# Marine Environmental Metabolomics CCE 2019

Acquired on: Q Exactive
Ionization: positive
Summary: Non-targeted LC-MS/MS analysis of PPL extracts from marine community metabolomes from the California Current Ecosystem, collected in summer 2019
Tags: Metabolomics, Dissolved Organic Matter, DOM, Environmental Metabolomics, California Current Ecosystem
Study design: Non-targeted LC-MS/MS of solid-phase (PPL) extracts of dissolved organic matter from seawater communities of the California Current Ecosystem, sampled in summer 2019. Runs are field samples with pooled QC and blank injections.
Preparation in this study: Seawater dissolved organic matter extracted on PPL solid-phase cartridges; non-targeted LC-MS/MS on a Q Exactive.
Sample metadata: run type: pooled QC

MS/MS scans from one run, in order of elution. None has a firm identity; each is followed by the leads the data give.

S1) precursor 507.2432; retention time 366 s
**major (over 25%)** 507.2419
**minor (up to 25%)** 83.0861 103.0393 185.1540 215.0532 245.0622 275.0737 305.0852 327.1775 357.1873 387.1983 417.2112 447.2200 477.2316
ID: By mass alone: 103.0393 C4H7O3+, 83.0861 C6H11+. No confident formula. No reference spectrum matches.

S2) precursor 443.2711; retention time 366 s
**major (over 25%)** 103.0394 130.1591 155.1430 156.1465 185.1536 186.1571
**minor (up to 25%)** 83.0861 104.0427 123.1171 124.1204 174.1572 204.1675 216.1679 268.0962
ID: By mass alone: 155.1430 C10H19O+, 130.1591 C8H20N+, 123.1171 C9H15+, 103.0394 C4H7O3+, 83.0861 C6H11+. No confident formula. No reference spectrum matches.

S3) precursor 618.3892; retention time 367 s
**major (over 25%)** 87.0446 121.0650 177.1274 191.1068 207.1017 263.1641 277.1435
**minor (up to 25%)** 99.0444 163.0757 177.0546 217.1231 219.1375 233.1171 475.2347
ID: By mass alone: 121.0650 C8H9O+, 87.0446 C4H7O2+. No confident formula. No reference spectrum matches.

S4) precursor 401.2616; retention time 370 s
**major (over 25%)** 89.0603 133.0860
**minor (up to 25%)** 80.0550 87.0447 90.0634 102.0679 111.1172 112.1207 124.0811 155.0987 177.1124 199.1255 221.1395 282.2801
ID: By mass alone: 133.0860 C6H13O3+, 111.1172 C8H15+, 89.0603 C4H9O2+, 87.0447 C4H7O2+. No confident formula. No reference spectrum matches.

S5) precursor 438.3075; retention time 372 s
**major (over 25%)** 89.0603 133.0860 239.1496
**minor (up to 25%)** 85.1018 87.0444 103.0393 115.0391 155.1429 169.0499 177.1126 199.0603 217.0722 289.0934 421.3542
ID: By mass alone: 169.0499 C8H9O4+, 133.0860 C6H13O3+, 115.0391 C5H7O3+, 103.0393 C4H7O3+, 89.0603 C4H9O2+, 87.0444 C4H7O2+, 85.1018 C6H13+. No confident formula. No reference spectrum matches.

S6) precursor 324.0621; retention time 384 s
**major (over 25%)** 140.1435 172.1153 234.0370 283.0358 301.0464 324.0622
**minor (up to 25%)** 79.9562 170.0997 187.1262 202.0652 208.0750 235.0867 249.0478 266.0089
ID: No confident formula. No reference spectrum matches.

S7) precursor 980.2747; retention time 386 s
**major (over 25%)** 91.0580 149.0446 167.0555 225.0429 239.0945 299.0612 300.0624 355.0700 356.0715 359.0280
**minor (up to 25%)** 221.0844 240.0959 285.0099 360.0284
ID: Reads as siloxane background ion. Confidence 0.95.

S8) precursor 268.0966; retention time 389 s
**major (over 25%)** 268.0967 [C16H14NO3+ (precursor)]
**minor (up to 25%)** 89.0601 101.0602 116.0532 133.0860 140.1430 172.1149 184.1122 [C13H14N+ (loss of C3O3)] 195.1230 212.1072 [C14H14NO+ (loss of C2O2)] 227.0160 227.0359 227.1039 245.0284
ID: The ion is C16H14NO3+. A better scan would help confirm this. Confidence 0.97.
Chance of each structure for C16H15NO4 [M+H-H2O]+: Coumarin 343, O=C(O)c1cc2cc3c4c(c2oc1=O)CCCN4CCC3: 30%; other: 70%
